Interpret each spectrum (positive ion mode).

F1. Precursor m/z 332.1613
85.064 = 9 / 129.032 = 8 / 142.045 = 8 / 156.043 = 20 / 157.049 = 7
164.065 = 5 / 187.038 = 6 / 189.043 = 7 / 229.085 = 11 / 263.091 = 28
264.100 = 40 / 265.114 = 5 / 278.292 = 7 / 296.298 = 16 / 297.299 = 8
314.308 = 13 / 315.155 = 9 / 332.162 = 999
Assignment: Ion C20H23NNaO2+, likely [M+Na]+ of C20H23NO2; structure open. This ion alone may not settle the call. RT = 6.5 min.
Fragment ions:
- 85.064 C5H9O+
- 156.043 C8H7NNaO+ (C12H16O lost)
- 229.085 C15H12NNa+•
- 263.091 C15H14NNaO2+•
- 264.100 C15H15NNaO2+ (C5H8 lost)
- 332.162 C20H23NNaO2+ (precursor)

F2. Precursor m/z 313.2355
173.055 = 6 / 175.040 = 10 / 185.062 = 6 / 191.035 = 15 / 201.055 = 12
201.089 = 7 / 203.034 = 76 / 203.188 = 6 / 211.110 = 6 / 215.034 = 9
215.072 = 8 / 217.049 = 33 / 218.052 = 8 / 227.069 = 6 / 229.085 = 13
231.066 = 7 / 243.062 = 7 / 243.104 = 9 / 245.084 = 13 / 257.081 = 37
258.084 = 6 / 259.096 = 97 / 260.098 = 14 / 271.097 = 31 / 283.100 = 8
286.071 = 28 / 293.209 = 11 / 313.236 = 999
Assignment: Tentative composition C16H34NaO4+. This ion alone may not settle the call. RT = 6.8 min

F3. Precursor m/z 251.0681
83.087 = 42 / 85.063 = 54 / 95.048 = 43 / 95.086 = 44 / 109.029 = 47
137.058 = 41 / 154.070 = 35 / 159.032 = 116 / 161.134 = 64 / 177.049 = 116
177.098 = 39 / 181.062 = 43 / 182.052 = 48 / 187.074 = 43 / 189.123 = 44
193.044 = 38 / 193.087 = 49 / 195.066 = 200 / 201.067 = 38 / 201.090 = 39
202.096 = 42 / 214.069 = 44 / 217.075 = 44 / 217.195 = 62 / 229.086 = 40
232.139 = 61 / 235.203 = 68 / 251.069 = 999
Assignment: Low-mass fragments fit 109.029 C6H5O2+, 95.086 C7H11+. No formula scored well. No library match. RT = 6.5 min

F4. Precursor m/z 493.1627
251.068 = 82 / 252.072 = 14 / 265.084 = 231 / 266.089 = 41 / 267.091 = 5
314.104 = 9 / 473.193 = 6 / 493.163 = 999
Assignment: Ion C29H26NaO6+, likely [M+Na]+ of C29H26O6; structure open. Likely class: Coumarins and derivatives. RT = 6.7 min.
Fragment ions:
- 251.068 C14H12NaO3+
- 265.084 C15H14NaO3+
- 493.163 C29H26NaO6+ (precursor)

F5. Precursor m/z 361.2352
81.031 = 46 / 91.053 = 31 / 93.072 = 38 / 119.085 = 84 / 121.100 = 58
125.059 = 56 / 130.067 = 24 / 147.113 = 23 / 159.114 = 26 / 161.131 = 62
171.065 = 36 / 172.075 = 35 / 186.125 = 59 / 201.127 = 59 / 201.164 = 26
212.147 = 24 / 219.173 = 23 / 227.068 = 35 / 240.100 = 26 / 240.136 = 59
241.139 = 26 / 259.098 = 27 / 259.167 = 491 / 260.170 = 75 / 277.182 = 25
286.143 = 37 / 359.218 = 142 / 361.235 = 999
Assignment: Ion C20H34NaO4+, likely [M+Na]+ of C20H34O4; structure open. Likely class: Prenol lipids. RT = 6.5 min.
Fragment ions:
- 81.031 C3H6NaO+
- 119.085 C9H11+
- 121.100 C9H13+
- 171.065 C8H11O4+ (C12H23Na lost)
- 201.164 C15H21+ (C5H13NaO4 lost)
- 240.136 C13H20O4+•
- 259.167 C15H24NaO2+ (C5H10O2 lost)
- 361.235 C20H34NaO4+ (precursor)

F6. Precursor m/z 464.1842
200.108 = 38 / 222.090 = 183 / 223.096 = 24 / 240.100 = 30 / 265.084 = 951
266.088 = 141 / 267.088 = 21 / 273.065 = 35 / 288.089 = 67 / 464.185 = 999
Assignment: Formula candidates: C22H30N3O6S+ (91% of fragment height). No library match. RT = 7.2 min

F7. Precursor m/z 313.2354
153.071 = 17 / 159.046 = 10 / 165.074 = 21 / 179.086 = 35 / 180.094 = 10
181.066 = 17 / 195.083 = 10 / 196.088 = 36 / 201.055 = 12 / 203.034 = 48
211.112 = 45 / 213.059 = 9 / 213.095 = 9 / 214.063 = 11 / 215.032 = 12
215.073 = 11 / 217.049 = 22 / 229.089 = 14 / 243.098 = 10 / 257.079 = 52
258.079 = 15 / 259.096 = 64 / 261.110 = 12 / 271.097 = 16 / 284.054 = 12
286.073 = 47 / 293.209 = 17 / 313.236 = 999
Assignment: Tentative composition C16H34NaO4+. This ion alone may not settle the call. RT = 6.8 min

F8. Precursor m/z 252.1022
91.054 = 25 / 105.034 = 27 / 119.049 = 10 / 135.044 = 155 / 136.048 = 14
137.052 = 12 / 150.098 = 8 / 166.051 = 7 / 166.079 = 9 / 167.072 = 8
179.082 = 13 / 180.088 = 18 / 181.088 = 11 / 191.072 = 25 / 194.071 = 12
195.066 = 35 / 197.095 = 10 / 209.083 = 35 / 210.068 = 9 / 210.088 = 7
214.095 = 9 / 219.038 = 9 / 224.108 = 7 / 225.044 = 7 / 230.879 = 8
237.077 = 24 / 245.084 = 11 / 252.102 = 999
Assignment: Tentative composition C16H14NO2+. RT = 6.8 min.
Fragment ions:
- 91.054 C7H7+ (C9H7NO2 lost)
- 105.034 C7H5O+ (C9H9NO lost)
- 119.049 C8H7O+ (C8H7NO lost)
- 135.044 C8H7O2+ (C8H7N lost)
- 191.072 C14H9N+•
- 197.095 C14H13O+ (C2HNO lost)
- 209.083 C14H11NO+•
- 224.108 C15H14NO+ (CO lost)
- 237.077 C15H11NO2+•
- 252.102 C16H14NO2+ (precursor)
Chance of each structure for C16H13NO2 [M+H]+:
- 0.16 2-(3-methoxyphenyl)-5-phenyl-1,3-oxazole, COc1cccc(-c2ncc(-c3ccccc3)o2)c1
- 0.84 not listed

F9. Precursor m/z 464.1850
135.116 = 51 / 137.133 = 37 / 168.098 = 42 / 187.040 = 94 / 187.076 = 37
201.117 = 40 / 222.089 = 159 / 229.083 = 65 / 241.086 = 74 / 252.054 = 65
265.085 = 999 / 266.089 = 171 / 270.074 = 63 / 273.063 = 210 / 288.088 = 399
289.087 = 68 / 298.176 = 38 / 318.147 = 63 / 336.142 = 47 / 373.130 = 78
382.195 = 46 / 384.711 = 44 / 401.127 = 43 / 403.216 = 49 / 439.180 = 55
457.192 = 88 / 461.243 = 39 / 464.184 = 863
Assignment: Formula candidates: C22H30N3O6S+ (82% of fragment height). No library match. RT = 7.2 min

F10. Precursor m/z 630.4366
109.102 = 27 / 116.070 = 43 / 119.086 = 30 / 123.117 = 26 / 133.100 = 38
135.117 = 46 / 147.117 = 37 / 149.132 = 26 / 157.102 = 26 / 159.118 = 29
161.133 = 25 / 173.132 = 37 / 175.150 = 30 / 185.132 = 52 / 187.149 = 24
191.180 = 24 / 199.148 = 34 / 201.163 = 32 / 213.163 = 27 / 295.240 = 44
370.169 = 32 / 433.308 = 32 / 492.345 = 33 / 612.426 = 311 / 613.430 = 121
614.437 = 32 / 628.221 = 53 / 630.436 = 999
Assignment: Tentative composition C37H60NO7+. This ion alone may not settle the call. RT = 7.3 min.
Fragment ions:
- 109.102 C8H13+
- 116.070 C5H10NO2+
- 119.086 C9H11+
- 123.117 C9H15+
- 133.100 C10H13+
- 135.117 C10H15+
- 147.117 C11H15+
- 149.132 C11H17+
- 157.102 C12H13+
- 159.118 C12H15+
- 161.133 C12H17+
- 173.132 C13H17+
- 185.132 C14H17+
- 187.149 C14H19+
- 191.180 C14H23+
- 199.148 C15H19+
- 201.163 C15H21+
- 213.163 C16H21+
- 295.240 C22H31+
- 492.345 C29H48O6+•
- 612.426 C37H58NO6+ (H2O lost)
- 630.436 C37H60NO7+ (precursor)

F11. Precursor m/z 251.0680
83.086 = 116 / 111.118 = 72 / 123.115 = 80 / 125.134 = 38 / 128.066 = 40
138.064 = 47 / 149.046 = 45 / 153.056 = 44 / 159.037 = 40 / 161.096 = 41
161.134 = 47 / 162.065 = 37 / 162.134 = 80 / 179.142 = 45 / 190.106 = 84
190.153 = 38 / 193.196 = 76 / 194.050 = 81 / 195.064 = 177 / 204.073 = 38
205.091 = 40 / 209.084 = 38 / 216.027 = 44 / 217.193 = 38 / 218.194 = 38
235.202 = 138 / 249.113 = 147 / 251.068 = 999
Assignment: Low-mass fragments fit 111.118 C8H15+, 83.086 C6H11+. No formula scored well. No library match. RT = 6.5 min

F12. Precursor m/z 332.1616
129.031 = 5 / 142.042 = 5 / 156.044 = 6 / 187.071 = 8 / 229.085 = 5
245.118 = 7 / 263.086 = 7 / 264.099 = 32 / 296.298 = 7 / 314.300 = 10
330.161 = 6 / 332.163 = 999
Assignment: Ion C20H23NNaO2+, likely [M+Na]+ of C20H23NO2; structure open. This ion alone may not settle the call. RT = 6.6 min.
Fragment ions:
- 129.031 C7H6NaO+
- 142.042 C10H6O+•
- 156.044 C10H6NO+ (C10H17NaO lost)
- 229.085 C15H12NNa+•
- 264.099 C15H15NNaO2+ (C5H8 lost)
- 332.163 C20H23NNaO2+ (precursor)

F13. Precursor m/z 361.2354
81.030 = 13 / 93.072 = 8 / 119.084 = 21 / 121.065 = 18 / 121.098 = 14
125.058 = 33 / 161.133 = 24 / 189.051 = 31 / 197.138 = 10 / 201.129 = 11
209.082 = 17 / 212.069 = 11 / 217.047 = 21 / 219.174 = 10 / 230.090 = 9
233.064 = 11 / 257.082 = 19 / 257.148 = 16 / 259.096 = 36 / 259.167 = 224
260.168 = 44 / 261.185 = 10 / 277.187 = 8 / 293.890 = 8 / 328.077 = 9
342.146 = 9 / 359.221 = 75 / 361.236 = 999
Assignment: Ion C20H34NaO4+, likely [M+Na]+ of C20H34O4; structure open. Likely class: Prenol lipids. RT = 6.4 min.
Fragment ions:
- 81.030 C3H6NaO+
- 121.065 C8H9O+
- 125.058 C5H10NaO2+
- 161.133 C12H17+
- 189.051 C9H10NaO3+ (C11H24O lost)
- 219.174 C15H23O+ (C5H11NaO3 lost)
- 259.167 C15H24NaO2+ (C5H10O2 lost)
- 261.185 C17H25O2+ (C3H9NaO2 lost)
- 361.236 C20H34NaO4+ (precursor)

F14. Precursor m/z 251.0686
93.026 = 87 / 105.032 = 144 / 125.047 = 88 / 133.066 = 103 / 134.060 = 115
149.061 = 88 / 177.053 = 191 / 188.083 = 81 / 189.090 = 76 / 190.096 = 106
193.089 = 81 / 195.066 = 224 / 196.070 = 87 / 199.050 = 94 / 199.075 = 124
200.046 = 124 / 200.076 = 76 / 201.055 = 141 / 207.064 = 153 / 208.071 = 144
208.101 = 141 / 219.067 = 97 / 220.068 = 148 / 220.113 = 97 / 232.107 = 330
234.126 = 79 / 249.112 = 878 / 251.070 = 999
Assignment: No formula scored well. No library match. RT = 7.0 min

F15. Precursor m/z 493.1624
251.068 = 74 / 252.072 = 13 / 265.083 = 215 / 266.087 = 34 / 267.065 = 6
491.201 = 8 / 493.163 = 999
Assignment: Ion C29H26NaO6+, likely [M+Na]+ of C29H26O6; structure open. RT = 6.7 min.
Fragment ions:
- 251.068 C14H12NaO3+
- 265.083 C15H14NaO3+
- 493.163 C29H26NaO6+ (precursor)

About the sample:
Organism or sample type: Citrus sinensis
Acquired on: maXis 4G
Preparation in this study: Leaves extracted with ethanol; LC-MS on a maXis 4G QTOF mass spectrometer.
Method: maXis 4G LC-MS
Material: leaf
Extract: ethanol
Dataset: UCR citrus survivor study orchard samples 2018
